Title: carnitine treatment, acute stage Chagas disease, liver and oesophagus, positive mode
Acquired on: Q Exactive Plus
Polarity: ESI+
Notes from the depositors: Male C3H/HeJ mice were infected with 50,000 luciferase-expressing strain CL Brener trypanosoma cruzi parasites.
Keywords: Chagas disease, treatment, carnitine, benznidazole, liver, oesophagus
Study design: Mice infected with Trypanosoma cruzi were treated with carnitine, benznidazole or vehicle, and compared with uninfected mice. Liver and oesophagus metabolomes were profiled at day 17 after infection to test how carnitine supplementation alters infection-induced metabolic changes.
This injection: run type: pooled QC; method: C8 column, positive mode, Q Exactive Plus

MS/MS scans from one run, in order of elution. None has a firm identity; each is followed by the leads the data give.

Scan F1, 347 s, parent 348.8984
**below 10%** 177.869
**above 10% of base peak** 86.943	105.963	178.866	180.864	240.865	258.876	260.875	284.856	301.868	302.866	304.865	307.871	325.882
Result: Reads as inorganic or metal-containing ion.

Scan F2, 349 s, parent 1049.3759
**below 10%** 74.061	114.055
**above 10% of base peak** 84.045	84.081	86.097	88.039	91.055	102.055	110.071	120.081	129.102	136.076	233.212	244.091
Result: Fragments with one fitting formula: 136.076 C8H10NO+, 120.081 C8H10N+, 114.055 C5H8NO2+, 110.071 C5H8N3+, 102.055 C4H8NO2+, 91.055 C7H7+, 88.039 C3H6NO2+, 86.097 C5H12N+, 84.081 C5H10N+, 84.045 C4H6NO+, 74.061 C3H8NO+. Commonly read as 120.081 (phenylalanine immonium), 86.097 (leucine or isoleucine immonium), 84.081 (lysine or pipecolate immonium), though other structures fit.

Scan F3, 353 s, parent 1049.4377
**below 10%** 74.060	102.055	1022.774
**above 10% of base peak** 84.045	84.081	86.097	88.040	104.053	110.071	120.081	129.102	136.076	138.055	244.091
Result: Fragments with one fitting formula: 138.055 C7H8NO2+, 136.076 C8H10NO+, 120.081 C8H10N+, 110.071 C5H8N3+, 102.055 C4H8NO2+, 88.040 C3H6NO2+, 86.097 C5H12N+, 84.081 C5H10N+, 84.045 C4H6NO+, 74.060 C3H8NO+. Commonly read as 136.076 (tyrosine immonium), 120.081 (phenylalanine immonium), 110.071 (histidine immonium), though other structures fit.

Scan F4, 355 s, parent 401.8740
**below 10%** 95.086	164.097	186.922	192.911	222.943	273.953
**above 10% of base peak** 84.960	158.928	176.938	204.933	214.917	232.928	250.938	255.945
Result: Reads as inorganic or metal-containing ion.

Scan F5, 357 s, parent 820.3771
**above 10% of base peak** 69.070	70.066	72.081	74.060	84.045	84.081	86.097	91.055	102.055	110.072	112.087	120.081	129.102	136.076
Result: Fragments with one fitting formula: 136.076 C8H10NO+, 129.102 C6H13N2O+, 120.081 C8H10N+, 112.087 C5H10N3+, 102.055 C4H8NO2+, 91.055 C7H7+, 86.097 C5H12N+, 84.081 C5H10N+, 84.045 C4H6NO+, 74.060 C3H8NO+, 72.081 C4H10N+, 70.066 C4H8N+, 69.070 C5H9+. Commonly read as 136.076 (tyrosine immonium), 120.081 (phenylalanine immonium), 86.097 (leucine or isoleucine immonium), though other structures fit.

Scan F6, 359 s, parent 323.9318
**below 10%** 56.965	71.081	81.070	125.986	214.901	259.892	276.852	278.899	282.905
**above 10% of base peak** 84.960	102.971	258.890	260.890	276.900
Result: Reads as inorganic or metal-containing ion.

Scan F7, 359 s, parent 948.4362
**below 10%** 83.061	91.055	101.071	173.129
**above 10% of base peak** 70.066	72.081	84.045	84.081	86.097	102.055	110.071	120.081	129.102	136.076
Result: Fragments with one fitting formula: 173.129 C8H17N2O2+, 136.076 C8H10NO+, 129.102 C6H13N2O+, 120.081 C8H10N+, 110.071 C5H8N3+, 102.055 C4H8NO2+, 101.071 C4H9N2O+, 91.055 C7H7+, 86.097 C5H12N+, 84.081 C5H10N+, 84.045 C4H6NO+, 83.061 C4H7N2+, 72.081 C4H10N+, 70.066 C4H8N+. Commonly read as 136.076 (tyrosine immonium), 120.081 (phenylalanine immonium), 110.071 (histidine immonium), though other structures fit.

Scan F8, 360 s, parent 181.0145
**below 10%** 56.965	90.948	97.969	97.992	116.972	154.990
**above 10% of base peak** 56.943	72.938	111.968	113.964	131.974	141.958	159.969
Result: Reads as inorganic or metal-containing ion.

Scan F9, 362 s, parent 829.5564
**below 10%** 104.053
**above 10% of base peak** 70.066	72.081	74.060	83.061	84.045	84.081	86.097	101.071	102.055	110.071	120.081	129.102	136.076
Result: Fragments with one fitting formula: 136.076 C8H10NO+, 129.102 C6H13N2O+, 120.081 C8H10N+, 110.071 C5H8N3+, 102.055 C4H8NO2+, 101.071 C4H9N2O+, 86.097 C5H12N+, 84.081 C5H10N+, 84.045 C4H6NO+, 83.061 C4H7N2+, 74.060 C3H8NO+, 72.081 C4H10N+, 70.066 C4H8N+. Commonly read as 136.076 (tyrosine immonium), 120.081 (phenylalanine immonium), 110.071 (histidine immonium), though other structures fit.

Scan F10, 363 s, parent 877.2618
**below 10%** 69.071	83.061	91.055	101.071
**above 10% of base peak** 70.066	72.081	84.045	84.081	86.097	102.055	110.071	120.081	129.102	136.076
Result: Fragments with one fitting formula: 136.076 C8H10NO+, 129.102 C6H13N2O+, 120.081 C8H10N+, 110.071 C5H8N3+, 102.055 C4H8NO2+, 101.071 C4H9N2O+, 91.055 C7H7+, 86.097 C5H12N+, 84.081 C5H10N+, 84.045 C4H6NO+, 83.061 C4H7N2+, 72.081 C4H10N+, 70.066 C4H8N+, 69.071 C5H9+. Commonly read as 136.076 (tyrosine immonium), 120.081 (phenylalanine immonium), 110.071 (histidine immonium), though other structures fit.

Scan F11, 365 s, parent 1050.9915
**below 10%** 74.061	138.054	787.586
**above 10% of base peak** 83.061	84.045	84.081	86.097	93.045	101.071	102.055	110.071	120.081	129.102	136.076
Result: Fragments with one fitting formula: 136.076 C8H10NO+, 120.081 C8H10N+, 110.071 C5H8N3+, 102.055 C4H8NO2+, 101.071 C4H9N2O+, 93.045 C5H5N2+, 86.097 C5H12N+, 84.081 C5H10N+, 84.045 C4H6NO+, 83.061 C4H7N2+, 74.061 C3H8NO+. Commonly read as 136.076 (tyrosine immonium), 120.081 (phenylalanine immonium), 110.071 (histidine immonium), though other structures fit.

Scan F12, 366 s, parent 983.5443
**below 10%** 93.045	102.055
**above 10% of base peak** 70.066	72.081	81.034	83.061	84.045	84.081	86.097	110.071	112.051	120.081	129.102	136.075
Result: Fragments with one fitting formula: 129.102 C6H13N2O+, 120.081 C8H10N+, 112.051 C4H6N3O+, 110.071 C5H8N3+, 102.055 C4H8NO2+, 93.045 C5H5N2+, 86.097 C5H12N+, 84.081 C5H10N+, 84.045 C4H6NO+, 83.061 C4H7N2+, 81.034 C5H5O+, 72.081 C4H10N+, 70.066 C4H8N+. Commonly read as 120.081 (phenylalanine immonium), 110.071 (histidine immonium), 86.097 (leucine or isoleucine immonium), though other structures fit.

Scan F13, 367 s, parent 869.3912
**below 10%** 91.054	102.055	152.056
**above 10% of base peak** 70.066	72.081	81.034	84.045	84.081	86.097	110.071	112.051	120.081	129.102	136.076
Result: Fragments with one fitting formula: 136.076 C8H10NO+, 129.102 C6H13N2O+, 120.081 C8H10N+, 112.051 C4H6N3O+, 110.071 C5H8N3+, 102.055 C4H8NO2+, 91.054 C7H7+, 86.097 C5H12N+, 84.081 C5H10N+, 84.045 C4H6NO+, 81.034 C5H5O+, 72.081 C4H10N+, 70.066 C4H8N+. Commonly read as 136.076 (tyrosine immonium), 120.081 (phenylalanine immonium), 110.071 (histidine immonium), though other structures fit.

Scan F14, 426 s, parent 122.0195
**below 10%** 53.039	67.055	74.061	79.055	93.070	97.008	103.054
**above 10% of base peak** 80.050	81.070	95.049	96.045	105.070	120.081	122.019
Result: Unassigned.
